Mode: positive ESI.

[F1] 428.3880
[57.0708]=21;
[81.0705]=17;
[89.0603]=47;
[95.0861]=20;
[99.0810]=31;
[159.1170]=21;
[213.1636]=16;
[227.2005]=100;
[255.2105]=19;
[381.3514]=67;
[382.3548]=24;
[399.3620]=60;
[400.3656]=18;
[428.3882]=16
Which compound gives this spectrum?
Low-mass fragments fit 159.1170 C12H15+, 99.0810 C6H11O+, 95.0861 C7H11+, 89.0603 C4H9O2+, 81.0705 C6H9+, 57.0708 C4H9+. Observed at 16.4 min.

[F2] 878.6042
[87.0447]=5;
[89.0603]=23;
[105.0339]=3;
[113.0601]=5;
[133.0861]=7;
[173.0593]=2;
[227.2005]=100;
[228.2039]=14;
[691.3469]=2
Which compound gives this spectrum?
Best ion formula, uncertain: C42H88NO17+. This spectrum alone may not be enough to confirm it. Confidence 0.66. Observed at 16.4 min.
Structure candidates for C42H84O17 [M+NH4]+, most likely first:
  CCCCCCCCCCCC(=O)OCCOCCOCCOCCOCCOCCOCCOCCOCCOCCOCCOCCOCCOCCOCCO (47%)
  something else (53%)
Fragment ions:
  m/z 87.0447 C4H7O2+
  m/z 89.0603 C4H9O2+
  m/z 113.0601 C6H9O2+
  m/z 227.2005 C14H27O2+

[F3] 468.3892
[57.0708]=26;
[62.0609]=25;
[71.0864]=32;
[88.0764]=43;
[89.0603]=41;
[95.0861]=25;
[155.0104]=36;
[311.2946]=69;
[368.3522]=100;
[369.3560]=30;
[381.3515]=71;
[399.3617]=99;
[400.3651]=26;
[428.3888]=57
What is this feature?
Composition C24H54NO7+; not identified further. A better scan would help confirm this. Confidence 0.92. Observed at 16.4 min.
Fragment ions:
  m/z 57.0708 C4H9+
  m/z 71.0864 C5H11+
  m/z 95.0861 C7H11+
  m/z 368.3522 C23H46NO2+ loss of CH8O5

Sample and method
Organism or sample type: Theonella swinhoei
Instrument: Q Exactive
Strain: yellow chemotype
Study: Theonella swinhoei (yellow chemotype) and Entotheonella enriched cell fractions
